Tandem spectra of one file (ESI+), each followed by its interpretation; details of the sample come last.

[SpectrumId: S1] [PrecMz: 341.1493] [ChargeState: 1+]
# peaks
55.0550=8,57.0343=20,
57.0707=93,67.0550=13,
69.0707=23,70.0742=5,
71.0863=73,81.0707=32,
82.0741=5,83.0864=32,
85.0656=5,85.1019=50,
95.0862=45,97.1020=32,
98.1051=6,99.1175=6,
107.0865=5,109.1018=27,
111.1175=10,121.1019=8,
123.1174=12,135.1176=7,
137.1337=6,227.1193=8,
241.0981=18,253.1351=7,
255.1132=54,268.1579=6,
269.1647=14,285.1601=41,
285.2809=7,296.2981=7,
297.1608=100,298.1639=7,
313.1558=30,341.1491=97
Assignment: Mass differences fit CO to 313.1558, CO2 to 297.1608. Small ions: 135.1176 C10H15+, 123.1174 C9H15+, 121.1019 C9H13+, 111.1175 C8H15+, 109.1018 C8H13+, 99.1175 C7H15+, 97.1020 C7H13+, 95.0862 C7H11+, 85.1019 C6H13+, 83.0864 C6H11+, 81.0707 C6H9+, 71.0863 C5H11+, 69.0707 C5H9+, 67.0550 C5H7+. No formula scored well. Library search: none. Retention 13.5 min.

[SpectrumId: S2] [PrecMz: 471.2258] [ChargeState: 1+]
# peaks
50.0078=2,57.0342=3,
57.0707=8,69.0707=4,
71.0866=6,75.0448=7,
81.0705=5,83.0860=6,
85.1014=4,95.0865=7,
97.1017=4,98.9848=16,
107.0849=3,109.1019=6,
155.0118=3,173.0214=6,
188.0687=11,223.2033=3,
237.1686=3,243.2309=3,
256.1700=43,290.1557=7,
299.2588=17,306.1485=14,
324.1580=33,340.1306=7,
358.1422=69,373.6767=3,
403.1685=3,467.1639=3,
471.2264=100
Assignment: Small ions: 109.1019 C8H13+, 97.1017 C7H13+, 85.1014 C6H13+, 83.0860 C6H11+, 81.0705 C6H9+, 75.0448 C3H7O2+. No formula scored well. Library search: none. Retention 13.5 min.

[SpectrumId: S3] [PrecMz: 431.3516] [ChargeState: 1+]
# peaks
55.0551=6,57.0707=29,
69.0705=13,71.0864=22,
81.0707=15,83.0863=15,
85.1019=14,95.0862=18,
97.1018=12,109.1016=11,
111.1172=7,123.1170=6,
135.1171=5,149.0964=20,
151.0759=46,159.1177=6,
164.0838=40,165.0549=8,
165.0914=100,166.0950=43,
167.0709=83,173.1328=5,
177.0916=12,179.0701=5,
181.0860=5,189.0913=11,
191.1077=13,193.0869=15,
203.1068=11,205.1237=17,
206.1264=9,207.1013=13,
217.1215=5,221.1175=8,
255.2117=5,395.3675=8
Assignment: Composition C28H47O3+; not identified further. This scan alone may not settle the call. Estimated probability 0.96. Retention 13.5 min.
Peaks:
- m/z 55.0551 C4H7+
- m/z 57.0707 C4H9+
- m/z 69.0705 C5H9+
- m/z 71.0864 C5H11+
- m/z 81.0707 C6H9+
- m/z 83.0863 C6H11+
- m/z 85.1019 C6H13+
- m/z 95.0862 C7H11+
- m/z 97.1018 C7H13+
- m/z 109.1016 C8H13+
- m/z 111.1172 C8H15+
- m/z 123.1170 C9H15+
- m/z 135.1171 C10H15+
- m/z 149.0964 C10H13O+
- m/z 151.0759 C9H11O2+
- m/z 159.1177 C12H15+
- m/z 164.0838 C10H12O2+•
- m/z 165.0549 C9H9O3+
- m/z 165.0914 C10H13O2+
- m/z 167.0709 C9H11O3+
- m/z 173.1328 C13H17+
- m/z 177.0916 C11H13O2+
- m/z 179.0701 C10H11O3+
- m/z 181.0860 C10H13O3+
- m/z 189.0913 C12H13O2+
- m/z 191.1077 C12H15O2+
- m/z 193.0869 C11H13O3+
- m/z 203.1068 C13H15O2+
- m/z 205.1237 C13H17O2+
- m/z 221.1175 C13H17O3+
- m/z 255.2117 C19H27+

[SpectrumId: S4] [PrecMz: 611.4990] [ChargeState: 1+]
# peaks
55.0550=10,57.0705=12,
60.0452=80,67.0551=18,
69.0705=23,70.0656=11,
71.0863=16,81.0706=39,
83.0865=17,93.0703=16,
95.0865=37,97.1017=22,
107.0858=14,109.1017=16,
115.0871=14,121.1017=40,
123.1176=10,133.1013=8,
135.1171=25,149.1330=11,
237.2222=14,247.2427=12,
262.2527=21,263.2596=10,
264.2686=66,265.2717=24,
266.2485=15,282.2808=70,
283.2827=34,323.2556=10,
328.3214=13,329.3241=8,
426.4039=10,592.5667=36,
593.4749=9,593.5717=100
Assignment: Small ions: 149.1330 C11H17+, 135.1171 C10H15+, 133.1013 C10H13+, 123.1176 C9H15+, 121.1017 C9H13+, 115.0871 C5H11N2O+, 109.1017 C8H13+, 107.0858 C8H11+, 97.1017 C7H13+, 93.0703 C7H9+, 81.0706 C6H9+, 71.0863 C5H11+, 70.0656 C4H8N+, 69.0705 C5H9+, 57.0705 C4H9+. No formula scored well. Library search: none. Retention 13.5 min.

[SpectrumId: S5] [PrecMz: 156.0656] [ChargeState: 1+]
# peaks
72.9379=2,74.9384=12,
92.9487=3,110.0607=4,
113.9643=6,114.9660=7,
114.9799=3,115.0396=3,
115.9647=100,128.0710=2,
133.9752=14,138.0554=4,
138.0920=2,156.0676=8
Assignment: Ion formula probably C7H10NO3+. This spectrum alone may not be enough to confirm it. Much of the strong signal is not assigned to this ion. Retention 13.5 min.

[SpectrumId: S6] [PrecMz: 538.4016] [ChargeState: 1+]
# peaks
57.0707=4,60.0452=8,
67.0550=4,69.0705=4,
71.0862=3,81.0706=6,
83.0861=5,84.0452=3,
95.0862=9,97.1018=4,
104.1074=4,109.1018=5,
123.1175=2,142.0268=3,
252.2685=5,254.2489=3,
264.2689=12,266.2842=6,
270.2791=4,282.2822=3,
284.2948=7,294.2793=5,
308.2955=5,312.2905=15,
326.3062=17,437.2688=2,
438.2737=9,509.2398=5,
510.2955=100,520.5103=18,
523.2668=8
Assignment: Small ions: 109.1018 C8H13+, 95.0862 C7H11+, 83.0861 C6H11+, 81.0706 C6H9+. No formula scored well. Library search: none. Retention 13.5 min.

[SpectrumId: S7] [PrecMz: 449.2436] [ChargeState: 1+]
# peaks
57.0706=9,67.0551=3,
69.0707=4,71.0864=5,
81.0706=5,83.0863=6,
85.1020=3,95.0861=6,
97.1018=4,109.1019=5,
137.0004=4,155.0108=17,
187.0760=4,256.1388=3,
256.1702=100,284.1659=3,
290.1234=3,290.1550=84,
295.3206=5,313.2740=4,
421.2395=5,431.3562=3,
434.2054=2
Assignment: Small ions: 95.0861 C7H11+, 83.0863 C6H11+, 81.0706 C6H9+, 57.0706 C4H9+. Ranked ion formulas (unconfirmed): C27H33N2O4+ 0.36. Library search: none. Retention 13.5 min.

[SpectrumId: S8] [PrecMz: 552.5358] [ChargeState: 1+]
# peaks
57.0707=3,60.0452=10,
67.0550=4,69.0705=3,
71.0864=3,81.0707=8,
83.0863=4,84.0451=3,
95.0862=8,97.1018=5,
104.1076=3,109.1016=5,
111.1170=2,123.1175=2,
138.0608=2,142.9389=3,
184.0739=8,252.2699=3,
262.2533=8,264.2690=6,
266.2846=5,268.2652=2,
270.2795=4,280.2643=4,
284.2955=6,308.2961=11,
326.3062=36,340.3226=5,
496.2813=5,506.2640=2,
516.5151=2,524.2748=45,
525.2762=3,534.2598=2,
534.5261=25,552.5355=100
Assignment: Composition C35H70NO3+; not identified further. Estimated probability 1.00. Retention 13.5 min.
Peaks:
- m/z 57.0707 C4H9+
- m/z 60.0452 C2H6NO+
- m/z 67.0550 C5H7+
- m/z 69.0705 C5H9+
- m/z 71.0864 C5H11+
- m/z 81.0707 C6H9+
- m/z 83.0863 C6H11+
- m/z 84.0451 C4H6NO+
- m/z 95.0862 C7H11+
- m/z 97.1018 C7H13+
- m/z 104.1076 C5H14NO+
- m/z 109.1016 C8H13+
- m/z 123.1175 C9H15+
- m/z 252.2699 C17H34N+
- m/z 262.2533 C18H32N+
- m/z 264.2690 C18H34N+
- m/z 266.2846 C18H36N+
- m/z 268.2652 C17H34NO+
- m/z 270.2795 C17H36NO+
- m/z 280.2643 C18H34NO+
- m/z 284.2955 C18H38NO+
- m/z 308.2961 C20H38NO+
- m/z 326.3062 C20H40NO2+
- m/z 340.3226 C21H42NO2+
- m/z 534.5261 C35H68NO2+
- m/z 552.5355 C35H70NO3+ (precursor)

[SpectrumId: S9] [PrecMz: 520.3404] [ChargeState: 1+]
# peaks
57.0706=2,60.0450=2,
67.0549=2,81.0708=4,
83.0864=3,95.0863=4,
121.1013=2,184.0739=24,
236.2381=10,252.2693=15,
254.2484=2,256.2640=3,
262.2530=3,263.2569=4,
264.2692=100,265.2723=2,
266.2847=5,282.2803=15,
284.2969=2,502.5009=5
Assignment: Ranked ion formulas (unconfirmed): C26H51NO7P+ 0.18; C33H46NO4+ 0.13. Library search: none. Retention 13.5 min.

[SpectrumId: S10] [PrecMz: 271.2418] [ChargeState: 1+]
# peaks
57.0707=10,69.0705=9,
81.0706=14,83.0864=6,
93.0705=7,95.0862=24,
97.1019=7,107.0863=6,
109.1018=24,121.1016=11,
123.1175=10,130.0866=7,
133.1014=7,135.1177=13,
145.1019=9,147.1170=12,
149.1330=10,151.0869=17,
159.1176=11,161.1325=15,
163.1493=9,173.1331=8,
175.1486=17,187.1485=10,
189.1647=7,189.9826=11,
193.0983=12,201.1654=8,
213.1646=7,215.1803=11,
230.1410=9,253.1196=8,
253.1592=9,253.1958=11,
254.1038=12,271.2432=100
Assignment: Mass differences fit C4H8 to 215.1803. Small ions: 173.1331 C13H17+, 163.1493 C12H19+, 159.1176 C12H15+, 149.1330 C11H17+, 147.1170 C11H15+, 145.1019 C11H13+, 135.1177 C10H15+, 133.1014 C10H13+, 123.1175 C9H15+, 121.1016 C9H13+, 109.1018 C8H13+, 107.0863 C8H11+, 97.1019 C7H13+, 95.0862 C7H11+, 93.0705 C7H9+, 83.0864 C6H11+, 81.0706 C6H9+, 69.0705 C5H9+. No formula scored well. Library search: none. Retention 13.5 min.

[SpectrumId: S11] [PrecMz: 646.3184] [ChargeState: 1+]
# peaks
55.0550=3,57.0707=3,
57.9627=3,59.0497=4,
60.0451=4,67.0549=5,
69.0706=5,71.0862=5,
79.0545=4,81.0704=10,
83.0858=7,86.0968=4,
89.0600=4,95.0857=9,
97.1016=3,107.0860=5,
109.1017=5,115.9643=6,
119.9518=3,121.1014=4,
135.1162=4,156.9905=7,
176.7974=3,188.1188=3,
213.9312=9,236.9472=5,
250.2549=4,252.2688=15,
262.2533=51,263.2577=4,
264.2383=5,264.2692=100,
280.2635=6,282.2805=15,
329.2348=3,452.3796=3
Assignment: Small ions: 109.1017 C8H13+, 107.0860 C8H11+, 95.0857 C7H11+, 83.0858 C6H11+, 81.0704 C6H9+, 69.0706 C5H9+, 67.0549 C5H7+. No formula scored well. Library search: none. Retention 13.5 min.

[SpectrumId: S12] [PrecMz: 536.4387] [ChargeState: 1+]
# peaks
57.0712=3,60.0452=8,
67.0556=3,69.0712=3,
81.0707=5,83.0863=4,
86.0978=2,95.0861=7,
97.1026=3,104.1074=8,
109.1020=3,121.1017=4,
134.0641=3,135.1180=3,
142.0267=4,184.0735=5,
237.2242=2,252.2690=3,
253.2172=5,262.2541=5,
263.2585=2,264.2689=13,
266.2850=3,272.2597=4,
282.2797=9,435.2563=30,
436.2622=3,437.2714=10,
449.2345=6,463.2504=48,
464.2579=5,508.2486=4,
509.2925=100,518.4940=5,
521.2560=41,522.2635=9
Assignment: Small ions: 104.1074 C5H14NO+, 95.0861 C7H11+, 81.0707 C6H9+. No formula scored well. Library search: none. Retention 13.5 min.

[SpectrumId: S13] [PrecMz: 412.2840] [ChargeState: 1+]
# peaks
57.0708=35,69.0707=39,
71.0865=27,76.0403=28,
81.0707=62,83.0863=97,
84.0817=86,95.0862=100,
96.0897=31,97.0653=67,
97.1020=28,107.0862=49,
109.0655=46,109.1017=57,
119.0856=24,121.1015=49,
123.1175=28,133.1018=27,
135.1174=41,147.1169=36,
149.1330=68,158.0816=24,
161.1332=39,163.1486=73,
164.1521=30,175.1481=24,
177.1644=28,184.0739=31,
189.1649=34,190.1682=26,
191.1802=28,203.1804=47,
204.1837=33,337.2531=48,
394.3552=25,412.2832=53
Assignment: Mass differences fit C2H5NO2 to 337.2531. Small ions: 163.1486 C12H19+, 161.1332 C12H17+, 158.0816 C7H12NO3+, 149.1330 C11H17+, 147.1169 C11H15+, 135.1174 C10H15+, 133.1018 C10H13+, 123.1175 C9H15+, 121.1015 C9H13+, 119.0856 C9H11+, 109.1017 C8H13+, 109.0655 C7H9O+, 107.0862 C8H11+, 97.1020 C7H13+, 97.0653 C6H9O+, 95.0862 C7H11+, 83.0863 C6H11+, 81.0707 C6H9+. No formula scored well. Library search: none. Retention 13.5 min.

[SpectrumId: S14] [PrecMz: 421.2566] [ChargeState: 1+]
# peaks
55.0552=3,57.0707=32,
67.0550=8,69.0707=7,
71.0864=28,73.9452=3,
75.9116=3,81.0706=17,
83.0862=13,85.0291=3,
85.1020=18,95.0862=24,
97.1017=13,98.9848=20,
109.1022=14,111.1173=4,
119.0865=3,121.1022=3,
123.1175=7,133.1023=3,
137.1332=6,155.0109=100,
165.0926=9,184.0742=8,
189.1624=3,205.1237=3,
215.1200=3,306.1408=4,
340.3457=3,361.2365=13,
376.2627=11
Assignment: Mass differences fit C2H4O2 to 361.2365. Small ions: 137.1332 C10H17+, 123.1175 C9H15+, 97.1017 C7H13+, 95.0862 C7H11+, 85.1020 C6H13+, 83.0862 C6H11+, 81.0706 C6H9+. No formula scored well. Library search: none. Retention 13.5 min.

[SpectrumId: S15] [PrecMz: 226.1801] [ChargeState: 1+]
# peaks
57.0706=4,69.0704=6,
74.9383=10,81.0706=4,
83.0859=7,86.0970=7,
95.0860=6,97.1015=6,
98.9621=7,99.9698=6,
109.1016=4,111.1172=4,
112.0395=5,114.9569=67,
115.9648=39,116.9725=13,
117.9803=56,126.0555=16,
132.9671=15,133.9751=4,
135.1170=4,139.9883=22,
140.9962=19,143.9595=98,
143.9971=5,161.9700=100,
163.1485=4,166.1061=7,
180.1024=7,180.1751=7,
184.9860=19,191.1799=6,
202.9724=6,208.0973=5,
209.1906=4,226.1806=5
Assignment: Ion formula probably C13H24NO2+. This spectrum alone may not be enough to confirm it. Much of the strong signal is not assigned to this ion. Retention 13.5 min.

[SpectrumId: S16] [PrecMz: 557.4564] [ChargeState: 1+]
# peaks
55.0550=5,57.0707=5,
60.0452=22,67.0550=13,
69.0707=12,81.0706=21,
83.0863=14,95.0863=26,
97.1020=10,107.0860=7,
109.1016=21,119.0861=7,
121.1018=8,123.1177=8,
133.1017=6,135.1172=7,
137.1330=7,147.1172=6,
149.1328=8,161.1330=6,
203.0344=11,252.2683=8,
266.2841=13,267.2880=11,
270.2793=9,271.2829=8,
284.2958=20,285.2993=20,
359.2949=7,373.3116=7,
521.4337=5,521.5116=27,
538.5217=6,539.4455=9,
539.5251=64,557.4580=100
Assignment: Ion formula probably C36H61O4+. This spectrum alone may not be enough to confirm it. Retention 13.5 min.

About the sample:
Source given for the study: cereal vinegar sediment (food)
MS platform: Q Exactive HF-X
Preparation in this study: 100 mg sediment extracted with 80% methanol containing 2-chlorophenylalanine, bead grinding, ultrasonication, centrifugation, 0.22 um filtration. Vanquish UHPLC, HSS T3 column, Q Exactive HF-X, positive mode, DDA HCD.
Extract: 80% methanol
Method: positive mode, HSS T3, Q Exactive HF-X
Material: cereal vinegar sediment
Study: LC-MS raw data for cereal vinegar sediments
